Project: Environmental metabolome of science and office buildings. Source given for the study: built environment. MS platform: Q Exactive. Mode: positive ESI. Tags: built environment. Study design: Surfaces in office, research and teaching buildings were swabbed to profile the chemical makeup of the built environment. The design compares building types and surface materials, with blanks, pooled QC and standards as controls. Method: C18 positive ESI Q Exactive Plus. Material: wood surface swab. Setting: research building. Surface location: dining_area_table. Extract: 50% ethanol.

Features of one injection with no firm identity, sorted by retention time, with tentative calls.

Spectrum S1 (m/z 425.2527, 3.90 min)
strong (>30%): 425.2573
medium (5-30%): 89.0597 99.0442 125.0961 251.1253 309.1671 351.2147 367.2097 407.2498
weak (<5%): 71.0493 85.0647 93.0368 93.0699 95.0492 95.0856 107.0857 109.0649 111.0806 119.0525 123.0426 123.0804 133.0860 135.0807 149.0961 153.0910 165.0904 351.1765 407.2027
Low-mass fragments fit 153.0910 C9H13O2+, 149.0961 C10H13O+, 135.0807 C9H11O+, 133.0860 C6H13O3+, 125.0961 C8H13O+, 123.0804 C8H11O+, 111.0806 C7H11O+, 109.0649 C7H9O+, 107.0857 C8H11+, 99.0442 C5H7O2+, 95.0856 C7H11+, 95.0492 C6H7O+, 93.0699 C7H9+, 89.0597 C4H9O2+, 85.0647 C5H9O+, 71.0493 C4H7O+.

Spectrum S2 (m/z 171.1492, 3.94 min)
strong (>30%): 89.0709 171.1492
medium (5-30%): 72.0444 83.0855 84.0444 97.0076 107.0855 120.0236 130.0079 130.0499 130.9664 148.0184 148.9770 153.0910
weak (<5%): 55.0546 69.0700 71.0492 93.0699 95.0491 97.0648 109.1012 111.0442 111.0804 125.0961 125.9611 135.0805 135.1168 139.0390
[M+H]+ of C9H18N2O; a weak lead is 3-Cyclohexyl-1,1-dimethylurea, CN(C)C(=O)NC1CCCCC1 or something close to it.

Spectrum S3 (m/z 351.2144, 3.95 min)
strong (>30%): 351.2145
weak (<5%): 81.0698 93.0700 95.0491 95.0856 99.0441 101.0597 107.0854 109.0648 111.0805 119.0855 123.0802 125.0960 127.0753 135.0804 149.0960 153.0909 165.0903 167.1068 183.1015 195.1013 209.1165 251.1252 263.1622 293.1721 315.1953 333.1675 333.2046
Ion C18H32NaO5+, likely [M+Na]+ of C18H32O5; structure open. This scan alone may not settle the call. Estimated probability 0.89.
Peak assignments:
  81.0698 C6H9+
  93.0700 C7H9+
  95.0491 C6H7O+
  95.0856 C7H11+
  99.0441 C5H7O2+
  101.0597 C5H9O2+
  107.0854 C8H11+
  109.0648 C7H9O+
  111.0805 C7H11O+
  119.0855 C9H11+
  123.0802 C8H11O+
  125.0960 C8H13O+
  127.0753 C7H11O2+
  135.0804 C9H11O+
  149.0960 C10H13O+
  153.0909 C9H13O2+
  165.0903 C10H13O2+
  167.1068 C10H15O2+
  183.1015 C10H15O3+
  195.1013 C11H15O3+
  209.1165 C12H17O3+
  251.1252 C12H20NaO4+
  263.1622 C14H24NaO3+ loss of C4H8O2
  293.1721 C15H26NaO4+ loss of C3H6O
  351.2145 precursor
Ranked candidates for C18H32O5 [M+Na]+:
  12-(5-ethyloxolan-2-yl)-7,12-dihydroxydodec-9-enoic acid, CCC1CCC(C(O)CC=CCC(O)CCCCCC(=O)O)O1 (0.11)
  CCC(O)C1CC(O)C(CC=CCCCCCCCC(=O)O)O1 (0.04)
  none of these (0.85)

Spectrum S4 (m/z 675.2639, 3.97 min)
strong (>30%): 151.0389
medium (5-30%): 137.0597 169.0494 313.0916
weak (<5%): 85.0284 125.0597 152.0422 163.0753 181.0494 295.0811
[M+H]+ of C34H42O14; a weak lead is COc1cc(CC(CO)C(CO)Cc2ccc(OC3OC(COC(=O)c4ccc(O)c(OC)c4)C(O)C(O)C3O)c(OC)c2)ccc1O or something close to it. Class: Lignan glycosides. Estimated probability 0.52.
Peak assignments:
  137.0597 C8H9O2+
  151.0389 C8H7O3+
  169.0494 C8H9O4+
  295.0811 C14H15O7+
  313.0916 C14H17O8+
Ranked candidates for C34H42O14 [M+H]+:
  COc1cc(CC(CO)C(CO)Cc2ccc(OC3OC(COC(=O)c4ccc(O)c(OC)c4)C(O)C(O)C3O)c(OC)c2)ccc1O (0.41)
  none of these (0.59)

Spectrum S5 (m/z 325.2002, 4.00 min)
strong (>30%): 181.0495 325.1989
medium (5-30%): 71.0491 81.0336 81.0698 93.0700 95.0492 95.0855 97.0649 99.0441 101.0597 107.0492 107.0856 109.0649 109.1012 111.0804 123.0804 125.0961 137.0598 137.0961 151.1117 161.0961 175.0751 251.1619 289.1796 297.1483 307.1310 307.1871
Ion C18H29O5+, likely [M+H]+ of C18H28O5; structure open. This scan alone may not settle the call. Estimated probability 0.72.
Peak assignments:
  71.0491 C4H7O+
  81.0336 C5H5O+
  81.0698 C6H9+
  93.0700 C7H9+
  95.0492 C6H7O+
  95.0855 C7H11+
  97.0649 C6H9O+
  99.0441 C5H7O2+
  101.0597 C5H9O2+
  107.0492 C7H7O+
  107.0856 C8H11+
  109.0649 C7H9O+
  109.1012 C8H13+
  111.0804 C7H11O+
  123.0804 C8H11O+
  125.0961 C8H13O+
  137.0598 C8H9O2+
  137.0961 C9H13O+
  151.1117 C10H15O+
  161.0961 C11H13O+
  175.0751 C11H11O2+
  181.0495 C9H9O4+
  289.1796 C18H25O3+ loss of 2 H2O
  325.1989 precursor

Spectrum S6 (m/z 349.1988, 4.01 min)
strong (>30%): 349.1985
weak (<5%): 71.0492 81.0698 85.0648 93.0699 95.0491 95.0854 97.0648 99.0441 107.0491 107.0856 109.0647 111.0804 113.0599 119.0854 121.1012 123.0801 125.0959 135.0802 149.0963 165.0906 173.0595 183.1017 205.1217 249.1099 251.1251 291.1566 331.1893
Ion formula probably C18H30NaO5+. This scan alone may not settle the call. Estimated probability 0.80.
Peak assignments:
  71.0492 C4H7O+
  81.0698 C6H9+
  85.0648 C5H9O+
  93.0699 C7H9+
  95.0491 C6H7O+
  95.0854 C7H11+
  97.0648 C6H9O+
  99.0441 C5H7O2+
  107.0491 C7H7O+
  107.0856 C8H11+
  109.0647 C7H9O+
  111.0804 C7H11O+
  113.0599 C6H9O2+
  119.0854 C9H11+
  121.1012 C9H13+
  123.0801 C8H11O+
  125.0959 C8H13O+
  135.0802 C9H11O+
  149.0963 C10H13O+
  165.0906 C10H13O2+
  173.0595 C11H9O2+
  183.1017 C10H15O3+
  205.1217 C13H17O2+
  249.1099 C12H18NaO4+
  251.1251 C12H20NaO4+ loss of C6H10O
  291.1566 C15H24NaO4+ loss of C3H6O
  349.1985 precursor

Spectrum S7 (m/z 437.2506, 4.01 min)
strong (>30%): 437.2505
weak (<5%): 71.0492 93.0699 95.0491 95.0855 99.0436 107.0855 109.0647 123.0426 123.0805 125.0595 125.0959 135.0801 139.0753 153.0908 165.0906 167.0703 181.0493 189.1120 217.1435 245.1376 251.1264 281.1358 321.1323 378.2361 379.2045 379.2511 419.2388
Ion C22H38NaO7+, likely [M+Na]+ of C22H38O7; structure open. Estimated probability 0.83.
Peak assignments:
  71.0492 C4H7O+
  93.0699 C7H9+
  95.0491 C6H7O+
  95.0855 C7H11+
  99.0436 C5H7O2+
  107.0855 C8H11+
  109.0647 C7H9O+
  123.0805 C8H11O+
  125.0595 C7H9O2+
  125.0959 C8H13O+
  135.0801 C9H11O+
  139.0753 C8H11O2+
  153.0908 C9H13O2+
  165.0906 C10H13O2+
  167.0703 C9H11O3+
  181.0493 C9H9O4+
  189.1120 C9H17O4+
  217.1435 C11H21O4+
  245.1376 C12H21O5+
  281.1358 C13H22NaO5+
  437.2505 precursor

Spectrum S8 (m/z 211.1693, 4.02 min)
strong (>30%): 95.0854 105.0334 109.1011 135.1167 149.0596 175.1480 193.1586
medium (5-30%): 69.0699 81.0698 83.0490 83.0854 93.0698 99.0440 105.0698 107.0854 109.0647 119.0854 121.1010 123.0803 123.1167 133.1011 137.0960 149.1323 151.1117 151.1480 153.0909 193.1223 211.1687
Ion C13H23O2+, likely [M+H]+ of C13H22O2; structure open. Estimated probability 0.81.
Peak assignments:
  69.0699 C5H9+
  81.0698 C6H9+
  83.0490 C5H7O+
  83.0854 C6H11+
  93.0698 C7H9+
  95.0854 C7H11+
  99.0440 C5H7O2+
  105.0698 C8H9+
  107.0854 C8H11+
  109.0647 C7H9O+
  109.1011 C8H13+
  121.1010 C9H13+ loss of C4H10O2
  123.0803 C8H11O+ loss of C5H12O
  123.1167 C9H15+ loss of C4H8O2
  133.1011 C10H13+ loss of C3H10O2
  135.1167 C10H15+ loss of C3H8O2
  137.0960 C9H13O+ loss of C4H10O
  149.1323 C11H17+ loss of C2H6O2
  151.1117 C10H15O+ loss of C3H8O
  151.1480 C11H19+ loss of C2H4O2
  153.0909 C9H13O2+ loss of C4H10
  175.1480 C13H19+ loss of 2 H2O
  193.1586 C13H21O+ loss of H2O
  211.1687 precursor
